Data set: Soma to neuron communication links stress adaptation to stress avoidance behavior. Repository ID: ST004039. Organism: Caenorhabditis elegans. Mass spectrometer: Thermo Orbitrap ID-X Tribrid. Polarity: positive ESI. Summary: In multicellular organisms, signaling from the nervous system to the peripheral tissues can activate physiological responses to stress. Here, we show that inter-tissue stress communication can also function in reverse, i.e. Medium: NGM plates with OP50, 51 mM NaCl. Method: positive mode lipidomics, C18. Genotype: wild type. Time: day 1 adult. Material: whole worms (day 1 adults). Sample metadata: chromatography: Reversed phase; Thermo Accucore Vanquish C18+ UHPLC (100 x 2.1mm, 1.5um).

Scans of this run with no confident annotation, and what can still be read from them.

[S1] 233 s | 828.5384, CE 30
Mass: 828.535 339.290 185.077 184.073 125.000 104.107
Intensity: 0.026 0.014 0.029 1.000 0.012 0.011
ion: [precursor] - - [C5H15NO4P+] - -
Identity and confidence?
[M+H]+ of C44H78NO11P; a weak lead is CCCCCC=CCC1C(=CC2OC2CCCC(=O)OC(COC(=O)CCCCCCCCCCCCCCC)COP(=O)([O-])OCC[N+](C)(C)C)C(=O)CC1O or something close to it. Confidence 0.50. The spectrum may be mixed.
Possible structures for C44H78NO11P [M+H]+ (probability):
CCCCCC=CCC1C(=CC2OC2CCCC(=O)OC(COC(=O)CCCCCCCCCCCCCCC)COP(=O)([O-])OCC[N+](C)(C)C)C(=O)CC1O: 41%
CCCCCCC=CCCCCCCCC(=O)OCC(COP(=O)([O-])OCC[N+](C)(C)C)OC(=O)CCCC=CCC1C(=O)CC(O)C1C=CC(O)CCCCC: 3%
other: 56%

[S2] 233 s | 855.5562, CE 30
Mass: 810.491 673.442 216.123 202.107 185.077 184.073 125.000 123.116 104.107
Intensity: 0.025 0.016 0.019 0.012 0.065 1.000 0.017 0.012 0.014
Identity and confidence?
Tentative composition C46H81NO11P+. What was isolated is the M+1 isotope of that ion. Confidence 0.69.

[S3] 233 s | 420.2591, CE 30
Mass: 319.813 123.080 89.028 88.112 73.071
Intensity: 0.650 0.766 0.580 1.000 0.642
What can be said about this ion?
Tentative composition C20H38NO8+. A better scan would help confirm this.

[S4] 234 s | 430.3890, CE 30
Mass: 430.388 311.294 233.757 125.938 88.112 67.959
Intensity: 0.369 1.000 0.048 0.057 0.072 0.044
ion: [precursor] [C20H39O2+ (C5H13NO2 lost)] - - [C5H14N+] -
Identity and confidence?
Tentative composition C25H52NO4+. Confidence 0.86.

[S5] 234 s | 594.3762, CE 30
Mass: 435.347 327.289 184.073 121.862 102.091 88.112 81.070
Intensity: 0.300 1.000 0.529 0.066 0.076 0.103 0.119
ion: [C27H47O4+ (C2H10NO5P lost)] [C20H39O3+] [C5H15NO4P+] - [C5H12NO+] [C5H14N+] [C6H9+]
What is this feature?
Ion C29H57NO9P+, likely [M+H]+ of C29H56NO9P; structure open. Confidence 0.78.

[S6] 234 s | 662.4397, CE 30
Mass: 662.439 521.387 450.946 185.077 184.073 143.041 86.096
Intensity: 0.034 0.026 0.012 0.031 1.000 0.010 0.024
ion: [precursor] - - - [C5H15NO4P+] - -
What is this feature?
Probably PS O-28:2, C34H64NO9P, as [M+H]+. Confidence 0.74.

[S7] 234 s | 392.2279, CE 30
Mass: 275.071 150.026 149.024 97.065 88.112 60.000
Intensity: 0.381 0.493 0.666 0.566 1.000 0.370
ion: - - [C8H5O3+] [C6H9O+] [C5H14N+] -
What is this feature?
Tentative composition C18H34NO8+. A better scan would help confirm this. Confidence 0.73. The spectrum may be mixed.

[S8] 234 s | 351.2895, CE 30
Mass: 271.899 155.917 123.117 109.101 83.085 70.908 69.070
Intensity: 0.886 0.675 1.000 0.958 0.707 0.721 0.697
ion: - - [C9H15+] [C8H13+] [C6H11+] - [C5H9+]
Which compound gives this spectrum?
Tentative composition C22H39O3+. Confidence 0.65. The spectrum may be mixed.
Possible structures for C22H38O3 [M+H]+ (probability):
CC(=O)OCCC1(C)CCC2C(C)(CCC3C(C)(C)CCCC32C)O1: 16%
CCOC(=O)C1C(C)CCC2C1(C)CCC1C(C)(C)C(O)CCC12C: 7%
other: 77%
